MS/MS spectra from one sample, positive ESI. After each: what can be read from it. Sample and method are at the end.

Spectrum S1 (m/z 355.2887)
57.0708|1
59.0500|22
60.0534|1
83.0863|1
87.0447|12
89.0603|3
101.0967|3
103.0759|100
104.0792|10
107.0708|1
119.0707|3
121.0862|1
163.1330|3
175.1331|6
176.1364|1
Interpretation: Ion C17H40NO6+, likely [M+NH4]+ of C17H36O6; structure open. The selected precursor is its M+1 isotope peak. (p = 0.81). tR 1.1 min.

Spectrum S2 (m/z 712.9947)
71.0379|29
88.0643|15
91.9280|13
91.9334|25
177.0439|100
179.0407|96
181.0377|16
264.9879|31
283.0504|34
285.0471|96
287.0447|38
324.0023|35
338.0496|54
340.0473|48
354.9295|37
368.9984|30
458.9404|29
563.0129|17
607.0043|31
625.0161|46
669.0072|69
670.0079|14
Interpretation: Losses from the precursor: CO2 to 669.0072. tR 1.5 min.

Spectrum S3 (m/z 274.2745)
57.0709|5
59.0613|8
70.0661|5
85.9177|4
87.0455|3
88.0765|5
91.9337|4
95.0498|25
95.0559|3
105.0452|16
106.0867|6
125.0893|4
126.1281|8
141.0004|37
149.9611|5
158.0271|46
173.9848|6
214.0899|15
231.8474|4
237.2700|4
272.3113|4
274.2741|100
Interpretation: Ion formula C16H36NO2+; adduct and structure open. tR 0.9 min.

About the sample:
Organism: Homo sapiens
MS platform: Q-Exactive
Preparation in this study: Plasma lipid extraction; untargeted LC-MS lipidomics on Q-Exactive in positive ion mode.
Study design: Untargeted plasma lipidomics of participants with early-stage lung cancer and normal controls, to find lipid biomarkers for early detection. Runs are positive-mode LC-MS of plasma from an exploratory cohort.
Method: positive mode LC-MS, Q-Exactive
Clinical group: early-stage lung cancer
Material: plasma
Project: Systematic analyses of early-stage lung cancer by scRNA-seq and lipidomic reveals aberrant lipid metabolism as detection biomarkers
